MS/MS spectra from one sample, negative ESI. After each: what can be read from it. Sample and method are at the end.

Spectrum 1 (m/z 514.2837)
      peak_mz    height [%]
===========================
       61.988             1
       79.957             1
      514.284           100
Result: Ion formula probably C26H44NO7S-. A better scan would help confirm this. RT = 219 s CE 30.

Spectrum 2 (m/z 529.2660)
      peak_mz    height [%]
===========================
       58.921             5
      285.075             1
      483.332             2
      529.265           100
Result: Ion formula probably C26H41O11-. Another ion of the same compound would help confirm this. RT = 220 s CE 30.

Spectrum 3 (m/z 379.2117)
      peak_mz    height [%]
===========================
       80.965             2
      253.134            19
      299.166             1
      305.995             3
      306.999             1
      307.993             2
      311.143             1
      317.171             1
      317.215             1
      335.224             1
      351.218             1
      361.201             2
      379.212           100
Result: Ion formula probably C21H31O6-. A better scan would help confirm this. RT = 220 s CE 30.

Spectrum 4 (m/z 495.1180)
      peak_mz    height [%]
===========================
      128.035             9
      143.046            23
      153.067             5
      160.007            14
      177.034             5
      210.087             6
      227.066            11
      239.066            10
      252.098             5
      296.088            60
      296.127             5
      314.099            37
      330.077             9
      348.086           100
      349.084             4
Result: No formula scored well. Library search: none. RT = 220 s CE 30.

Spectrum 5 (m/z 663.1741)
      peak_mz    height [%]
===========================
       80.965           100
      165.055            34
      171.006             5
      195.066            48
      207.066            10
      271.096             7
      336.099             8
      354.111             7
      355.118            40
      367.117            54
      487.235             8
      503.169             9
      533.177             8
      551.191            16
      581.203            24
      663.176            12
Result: Ion C31H35O14S-, likely [M-H]- of C31H36O14S; structure open. RT = 221 s CE 30.
Assigned peaks: 80.965 HO3S- | 165.055 C9H9O3- | 195.066 C10H11O4- | 207.066 C11H11O4- | 271.096 C16H15O4- | 355.118 C20H19O6- | 367.117 C21H19O6- | 503.169 C29H27O8- | 551.191 C30H31O10- | 581.203 C31H33O11- (H2O3S lost) | 663.176 precursor

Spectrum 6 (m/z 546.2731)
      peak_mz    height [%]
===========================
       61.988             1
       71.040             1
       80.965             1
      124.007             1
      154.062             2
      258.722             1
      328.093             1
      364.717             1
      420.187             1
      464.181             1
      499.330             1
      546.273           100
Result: Ion formula probably C26H44NO9S-. Another ion of the same compound would help confirm this. RT = 221 s CE 30.

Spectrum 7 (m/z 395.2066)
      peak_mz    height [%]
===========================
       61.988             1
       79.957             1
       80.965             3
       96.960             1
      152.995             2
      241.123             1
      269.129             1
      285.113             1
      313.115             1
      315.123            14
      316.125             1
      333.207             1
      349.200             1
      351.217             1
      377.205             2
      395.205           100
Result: Ion formula probably C21H31O7-. RT = 221 s CE 30.
Assigned peaks: 315.123 C18H19O5- (C3H12O2 lost) | 351.217 C20H31O5- (CO2 lost) | 395.205 precursor

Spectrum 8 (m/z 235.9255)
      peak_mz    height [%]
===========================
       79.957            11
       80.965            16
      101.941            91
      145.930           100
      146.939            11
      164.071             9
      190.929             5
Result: Likely inorganic or metal-containing ion. RT = 221 s CE 30.

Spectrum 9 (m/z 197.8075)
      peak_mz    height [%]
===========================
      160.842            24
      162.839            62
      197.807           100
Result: Likely inorganic or metal-containing ion. RT = 221 s CE 30.

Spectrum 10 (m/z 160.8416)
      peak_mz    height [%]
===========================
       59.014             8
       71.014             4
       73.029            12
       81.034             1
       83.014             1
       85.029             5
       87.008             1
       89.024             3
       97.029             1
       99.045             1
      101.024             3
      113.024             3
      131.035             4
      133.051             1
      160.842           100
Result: No formula scored well. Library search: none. RT = 221 s CE 30.

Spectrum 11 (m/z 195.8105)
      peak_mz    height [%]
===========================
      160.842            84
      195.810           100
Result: Likely inorganic or metal-containing ion. RT = 221 s CE 30.

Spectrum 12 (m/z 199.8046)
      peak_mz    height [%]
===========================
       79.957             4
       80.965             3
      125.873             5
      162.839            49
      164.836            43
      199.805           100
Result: Likely inorganic or metal-containing ion. RT = 222 s CE 30.

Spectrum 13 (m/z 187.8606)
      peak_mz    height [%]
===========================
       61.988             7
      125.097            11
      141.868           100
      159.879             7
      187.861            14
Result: Likely inorganic or metal-containing ion. RT = 222 s CE 30.

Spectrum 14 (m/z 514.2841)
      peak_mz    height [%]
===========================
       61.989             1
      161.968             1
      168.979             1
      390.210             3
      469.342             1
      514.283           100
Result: Ion formula probably C26H44NO7S-. A better scan would help confirm this. RT = 223 s CE 30.

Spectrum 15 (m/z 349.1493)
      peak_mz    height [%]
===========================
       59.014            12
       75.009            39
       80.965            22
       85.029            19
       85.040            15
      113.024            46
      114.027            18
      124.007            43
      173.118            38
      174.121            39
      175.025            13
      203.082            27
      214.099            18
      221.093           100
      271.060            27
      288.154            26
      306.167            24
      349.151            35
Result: Ion C15H25O9-, likely [M-H]- of C15H26O9; structure open. Much of the strong signal is not assigned to this ion. RT = 224 s CE 30.

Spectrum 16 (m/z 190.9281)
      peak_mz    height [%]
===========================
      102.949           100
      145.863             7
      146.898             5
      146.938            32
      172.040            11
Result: Likely inorganic or metal-containing ion. RT = 224 s CE 30.

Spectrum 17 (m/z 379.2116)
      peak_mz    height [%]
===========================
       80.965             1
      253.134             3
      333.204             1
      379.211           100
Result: Ion formula probably C21H31O6-. A better scan would help confirm this. RT = 224 s CE 30.

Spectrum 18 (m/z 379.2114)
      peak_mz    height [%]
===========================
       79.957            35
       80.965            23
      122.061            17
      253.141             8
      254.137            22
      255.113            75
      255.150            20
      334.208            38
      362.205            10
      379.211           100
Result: Ion formula C21H31O6-; adduct and structure open. A better scan would help confirm this. Much of the strong signal is not assigned to this ion. RT = 225 s CE 30.

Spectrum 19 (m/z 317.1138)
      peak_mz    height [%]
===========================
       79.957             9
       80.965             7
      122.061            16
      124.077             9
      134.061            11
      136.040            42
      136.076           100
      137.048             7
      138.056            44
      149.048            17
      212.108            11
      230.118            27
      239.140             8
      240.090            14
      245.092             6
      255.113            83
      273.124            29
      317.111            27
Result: [M-H]- of C16H18N2O5; a weak lead is C=CC1=C(C)C(O)(C=C2NC(=O)C(CCC(=O)O)=C2C)NC1=O or something close to it. RT = 225 s CE 30.
Candidates for C16H18N2O5 [M-H]-, with the chance of each: C=CC1=C(C)C(=O)NC1(O)C=C1NC(=O)C(CCC(=O)O)=C1C, p=16% | C=CC1=C(C)C(O)(C=C2NC(=O)C(CCC(=O)O)=C2C)NC1=O, p=11% | C=CC1=C(C)C(=CC2(O)NC(=O)C(CCC(=O)O)=C2C)NC1=O, p=5% | none of these, p=68%
Assigned peaks: 122.061 C7H8NO- | 124.077 C7H10NO- | 134.061 C8H8NO- | 136.040 C7H6NO2- | 136.076 C8H10NO- | 138.056 C7H8NO2- | 149.048 C8H7NO2-• | 212.108 C14H14NO- | 230.118 C14H16NO2- (C2HNO3 lost) | 240.090 C14H12N2O2-• | 245.092 C13H13N2O3- (C3H4O2 lost) | 255.113 C15H15N2O2- (CH2O3 lost) | 273.124 C15H17N2O3- (CO2 lost) | 317.111 precursor

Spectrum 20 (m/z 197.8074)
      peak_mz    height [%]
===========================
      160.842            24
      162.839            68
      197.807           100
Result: Likely inorganic or metal-containing ion. A better scan would help confirm this. RT = 225 s CE 30.

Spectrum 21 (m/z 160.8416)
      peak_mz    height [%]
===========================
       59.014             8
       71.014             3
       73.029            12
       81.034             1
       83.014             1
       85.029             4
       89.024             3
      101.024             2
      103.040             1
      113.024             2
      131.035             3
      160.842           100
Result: No formula scored well. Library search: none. RT = 225 s CE 30.

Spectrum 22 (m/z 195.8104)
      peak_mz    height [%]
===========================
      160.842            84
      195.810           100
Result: Likely inorganic or metal-containing ion. A better scan would help confirm this. RT = 226 s CE 30.

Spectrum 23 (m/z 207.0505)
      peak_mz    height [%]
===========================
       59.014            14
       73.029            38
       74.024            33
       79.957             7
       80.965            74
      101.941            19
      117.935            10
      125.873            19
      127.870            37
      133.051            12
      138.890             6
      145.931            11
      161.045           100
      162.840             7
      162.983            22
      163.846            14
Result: Ion formula C7H11O7-; adduct and structure open. Much of the strong signal is not assigned to this ion. RT = 226 s CE 30.

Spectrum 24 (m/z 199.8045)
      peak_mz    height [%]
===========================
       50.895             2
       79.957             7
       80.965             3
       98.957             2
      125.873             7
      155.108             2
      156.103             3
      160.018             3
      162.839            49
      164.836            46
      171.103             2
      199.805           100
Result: Likely inorganic or metal-containing ion. RT = 226 s CE 30.

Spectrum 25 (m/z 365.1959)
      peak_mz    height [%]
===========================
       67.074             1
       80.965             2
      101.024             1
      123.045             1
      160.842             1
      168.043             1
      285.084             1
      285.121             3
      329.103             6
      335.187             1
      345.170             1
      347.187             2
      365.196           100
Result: Ion formula probably C20H29O6-. Another ion of the same compound would help confirm this. RT = 227 s CE 30.

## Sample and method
Organism: Mus musculus
Mass spectrometer: Thermo Orbitrap Exploris 120
Sample: treatment: sodium fluoride (gavage); extract: 80% methanol-water; time: 8 weeks; material: ileal contents; dose: 12 mg/kg; strain: C57BL/6J
Title: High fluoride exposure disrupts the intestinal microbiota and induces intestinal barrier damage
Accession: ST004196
